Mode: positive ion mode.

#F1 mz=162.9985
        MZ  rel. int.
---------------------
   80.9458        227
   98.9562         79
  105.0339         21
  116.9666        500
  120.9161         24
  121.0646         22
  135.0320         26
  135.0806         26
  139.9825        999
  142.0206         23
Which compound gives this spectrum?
Likely inorganic or metal-containing ion. Elutes at 363 s.

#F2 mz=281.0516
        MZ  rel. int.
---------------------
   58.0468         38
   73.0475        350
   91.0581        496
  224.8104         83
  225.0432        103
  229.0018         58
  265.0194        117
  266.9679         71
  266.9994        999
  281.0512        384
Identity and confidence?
Likely siloxane background ion. Elutes at 388 s.

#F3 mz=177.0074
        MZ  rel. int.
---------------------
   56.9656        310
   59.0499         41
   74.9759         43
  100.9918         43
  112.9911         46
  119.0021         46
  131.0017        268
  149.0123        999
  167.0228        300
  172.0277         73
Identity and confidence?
Probably not a sample metabolite as such: calcium adduct ion, CaC4H9O5+. Elutes at 378 s.

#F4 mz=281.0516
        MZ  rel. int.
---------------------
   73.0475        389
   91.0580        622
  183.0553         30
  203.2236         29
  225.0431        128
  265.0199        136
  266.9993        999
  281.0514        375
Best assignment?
Likely siloxane background ion. Elutes at 356 s.

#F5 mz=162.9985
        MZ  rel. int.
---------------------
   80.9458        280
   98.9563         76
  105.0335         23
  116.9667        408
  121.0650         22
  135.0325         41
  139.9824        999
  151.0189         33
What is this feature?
Likely inorganic or metal-containing ion. Elutes at 358 s.

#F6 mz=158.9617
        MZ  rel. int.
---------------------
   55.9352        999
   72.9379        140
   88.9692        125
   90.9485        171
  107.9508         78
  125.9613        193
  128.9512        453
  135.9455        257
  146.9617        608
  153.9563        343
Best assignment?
Likely inorganic or metal-containing ion. Elutes at 382 s.

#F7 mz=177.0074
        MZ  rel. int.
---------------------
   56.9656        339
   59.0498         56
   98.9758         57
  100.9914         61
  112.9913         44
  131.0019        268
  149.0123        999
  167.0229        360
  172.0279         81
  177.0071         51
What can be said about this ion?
Probably not a sample metabolite as such: calcium adduct ion, CaC4H9O5+. Elutes at 394 s.

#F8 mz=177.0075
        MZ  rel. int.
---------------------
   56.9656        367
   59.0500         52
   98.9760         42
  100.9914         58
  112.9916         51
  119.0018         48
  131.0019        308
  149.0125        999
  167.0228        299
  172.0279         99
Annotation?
Probably not a sample metabolite as such: calcium adduct ion, CaC4H9O5+. Elutes at 330 s.

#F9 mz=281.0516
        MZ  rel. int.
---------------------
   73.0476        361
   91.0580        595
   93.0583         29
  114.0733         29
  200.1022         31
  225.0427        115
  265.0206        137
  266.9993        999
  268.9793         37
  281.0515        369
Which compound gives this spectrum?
Likely siloxane background ion. Elutes at 340 s.

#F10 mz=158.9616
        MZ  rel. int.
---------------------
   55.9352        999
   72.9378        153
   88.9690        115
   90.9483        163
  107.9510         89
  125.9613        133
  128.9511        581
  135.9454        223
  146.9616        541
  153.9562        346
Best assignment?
Likely inorganic or metal-containing ion. Elutes at 359 s.

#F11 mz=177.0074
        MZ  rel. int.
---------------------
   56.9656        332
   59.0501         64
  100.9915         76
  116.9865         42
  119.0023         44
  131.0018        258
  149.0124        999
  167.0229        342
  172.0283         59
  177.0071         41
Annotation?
Probably not a sample metabolite as such: calcium adduct ion, CaC4H9O5+. Elutes at 367 s.

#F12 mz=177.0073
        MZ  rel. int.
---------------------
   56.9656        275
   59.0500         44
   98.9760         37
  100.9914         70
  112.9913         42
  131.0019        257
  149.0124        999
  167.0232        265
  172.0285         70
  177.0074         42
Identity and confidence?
Probably not a sample metabolite as such: calcium adduct ion, CaC4H9O5+. Elutes at 341 s.

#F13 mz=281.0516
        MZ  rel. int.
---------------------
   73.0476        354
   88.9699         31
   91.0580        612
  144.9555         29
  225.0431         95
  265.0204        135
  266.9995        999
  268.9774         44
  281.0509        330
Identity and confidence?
Likely siloxane background ion. Elutes at 372 s.

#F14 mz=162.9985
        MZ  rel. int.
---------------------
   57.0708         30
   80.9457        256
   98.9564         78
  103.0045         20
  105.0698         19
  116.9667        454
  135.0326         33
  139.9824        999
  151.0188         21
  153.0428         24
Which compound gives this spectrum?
Likely inorganic or metal-containing ion. Elutes at 331 s.

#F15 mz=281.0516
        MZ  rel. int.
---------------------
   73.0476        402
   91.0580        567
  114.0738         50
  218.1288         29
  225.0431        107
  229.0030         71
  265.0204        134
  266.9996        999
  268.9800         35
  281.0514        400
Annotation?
Likely siloxane background ion. Elutes at 345 s.

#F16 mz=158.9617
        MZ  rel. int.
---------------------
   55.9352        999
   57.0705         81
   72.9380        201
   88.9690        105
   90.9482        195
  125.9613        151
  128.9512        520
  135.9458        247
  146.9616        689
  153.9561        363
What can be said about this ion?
Likely inorganic or metal-containing ion. Elutes at 349 s.

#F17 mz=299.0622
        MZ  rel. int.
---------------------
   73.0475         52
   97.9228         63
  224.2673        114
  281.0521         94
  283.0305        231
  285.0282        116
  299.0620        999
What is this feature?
Likely metal adduct ion. Elutes at 360 s.

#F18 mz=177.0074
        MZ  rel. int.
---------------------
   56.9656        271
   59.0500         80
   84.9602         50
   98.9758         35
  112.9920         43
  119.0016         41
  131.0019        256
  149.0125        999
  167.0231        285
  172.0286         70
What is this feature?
Probably not a sample metabolite as such: calcium adduct ion, CaC4H9O5+. Elutes at 351 s.

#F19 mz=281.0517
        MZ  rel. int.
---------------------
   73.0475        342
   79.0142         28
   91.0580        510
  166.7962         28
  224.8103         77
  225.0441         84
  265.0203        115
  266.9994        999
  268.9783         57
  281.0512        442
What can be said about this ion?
Likely siloxane background ion. Elutes at 377 s.

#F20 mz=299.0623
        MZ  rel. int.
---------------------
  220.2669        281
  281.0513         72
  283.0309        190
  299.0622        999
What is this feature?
Likely metal adduct ion. A better scan would help confirm this. Elutes at 329 s.

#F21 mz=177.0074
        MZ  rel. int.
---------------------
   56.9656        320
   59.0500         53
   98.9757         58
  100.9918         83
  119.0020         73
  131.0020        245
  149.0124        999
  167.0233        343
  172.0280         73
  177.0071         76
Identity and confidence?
Probably not a sample metabolite as such: calcium adduct ion, CaC4H9O5+. Elutes at 346 s.

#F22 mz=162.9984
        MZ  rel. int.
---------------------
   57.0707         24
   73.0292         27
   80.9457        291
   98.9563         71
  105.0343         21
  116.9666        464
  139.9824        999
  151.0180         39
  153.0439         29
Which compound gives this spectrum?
Likely inorganic or metal-containing ion. Elutes at 341 s.

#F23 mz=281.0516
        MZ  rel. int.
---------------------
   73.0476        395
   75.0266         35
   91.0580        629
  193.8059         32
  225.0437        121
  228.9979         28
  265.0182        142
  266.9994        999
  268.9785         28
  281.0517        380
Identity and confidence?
Likely siloxane background ion. Elutes at 329 s.

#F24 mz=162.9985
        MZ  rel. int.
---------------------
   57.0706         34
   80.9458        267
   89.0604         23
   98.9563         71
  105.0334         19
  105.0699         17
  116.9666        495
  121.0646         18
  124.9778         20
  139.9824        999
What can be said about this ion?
Likely inorganic or metal-containing ion. Elutes at 336 s.

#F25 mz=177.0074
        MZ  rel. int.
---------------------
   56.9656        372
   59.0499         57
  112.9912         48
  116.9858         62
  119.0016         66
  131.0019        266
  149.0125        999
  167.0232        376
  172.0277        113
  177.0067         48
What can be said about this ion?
Probably not a sample metabolite as such: calcium adduct ion, CaC4H9O5+. Elutes at 389 s.

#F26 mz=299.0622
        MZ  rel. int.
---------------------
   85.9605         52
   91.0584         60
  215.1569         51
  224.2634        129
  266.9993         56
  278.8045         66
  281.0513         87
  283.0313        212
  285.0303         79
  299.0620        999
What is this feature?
Likely metal adduct ion. Elutes at 371 s.

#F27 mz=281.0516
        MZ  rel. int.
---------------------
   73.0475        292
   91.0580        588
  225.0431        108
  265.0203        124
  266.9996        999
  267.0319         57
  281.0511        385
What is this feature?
Likely siloxane background ion. Elutes at 361 s.

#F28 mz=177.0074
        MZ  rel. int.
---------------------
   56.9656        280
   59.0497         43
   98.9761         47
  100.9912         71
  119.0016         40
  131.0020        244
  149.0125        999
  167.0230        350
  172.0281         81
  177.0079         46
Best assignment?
Probably not a sample metabolite as such: calcium adduct ion, CaC4H9O5+. Elutes at 357 s.

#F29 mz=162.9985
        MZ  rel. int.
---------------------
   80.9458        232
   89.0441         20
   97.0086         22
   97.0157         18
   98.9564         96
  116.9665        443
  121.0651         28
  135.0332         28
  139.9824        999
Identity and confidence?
Likely inorganic or metal-containing ion. Elutes at 353 s.

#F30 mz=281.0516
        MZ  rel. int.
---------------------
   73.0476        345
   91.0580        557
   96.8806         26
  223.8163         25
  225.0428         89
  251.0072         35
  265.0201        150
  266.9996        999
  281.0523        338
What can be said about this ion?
Likely siloxane background ion. Elutes at 351 s.

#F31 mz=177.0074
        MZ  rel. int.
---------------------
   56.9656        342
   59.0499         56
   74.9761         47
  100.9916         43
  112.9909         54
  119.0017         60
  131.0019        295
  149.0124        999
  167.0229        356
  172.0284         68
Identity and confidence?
Probably not a sample metabolite as such: calcium adduct ion, CaC4H9O5+. Elutes at 373 s.

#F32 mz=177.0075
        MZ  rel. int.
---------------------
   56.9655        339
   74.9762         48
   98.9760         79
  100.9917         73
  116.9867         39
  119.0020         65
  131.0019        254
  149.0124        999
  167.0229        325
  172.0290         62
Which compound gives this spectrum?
Probably not a sample metabolite as such: calcium adduct ion, CaC4H9O5+. Elutes at 335 s.

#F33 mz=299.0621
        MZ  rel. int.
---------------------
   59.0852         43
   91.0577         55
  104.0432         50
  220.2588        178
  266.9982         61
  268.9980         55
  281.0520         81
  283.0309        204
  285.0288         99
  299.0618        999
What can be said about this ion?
Likely metal adduct ion. Elutes at 339 s.

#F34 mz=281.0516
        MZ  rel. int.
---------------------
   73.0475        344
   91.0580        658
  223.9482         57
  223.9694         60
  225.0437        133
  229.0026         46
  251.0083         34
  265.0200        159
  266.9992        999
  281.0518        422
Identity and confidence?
Likely siloxane background ion. Elutes at 383 s.

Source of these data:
Acquired on: Q Exactive HF
Run type: medium control
Medium: LB
Extract: 20% methanol
Treatment: CutA protein flow injection
Data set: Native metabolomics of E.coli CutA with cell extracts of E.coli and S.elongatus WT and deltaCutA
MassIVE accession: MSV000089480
